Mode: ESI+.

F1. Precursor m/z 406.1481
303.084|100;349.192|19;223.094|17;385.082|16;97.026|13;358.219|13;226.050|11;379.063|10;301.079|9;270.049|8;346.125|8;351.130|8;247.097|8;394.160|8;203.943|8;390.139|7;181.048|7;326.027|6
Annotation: Ranked ion formulas (unconfirmed): C20H24NO8+ (56% of fragment height). If C20H24NO8+: assigned ions: 346.125 C18H20NO6+, 303.084 C16H15O6+, 226.050 C13H8NO3+, 223.094 C12H15O4+, 181.048 C9H9O4+, 97.026 C5H5O2+. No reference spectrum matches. Observed at 2.0 min.

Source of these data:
Organism or sample type: Homo sapiens
Instrument: maXis
Preparation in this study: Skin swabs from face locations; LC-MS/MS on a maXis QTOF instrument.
Sample metadata: treatment: Colgate facial cleanser; material: facial skin swab; time: day 1, 0 hours after first use
Project: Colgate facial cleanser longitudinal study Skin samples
Keywords: Facial cleanser, skin, temporal
Repository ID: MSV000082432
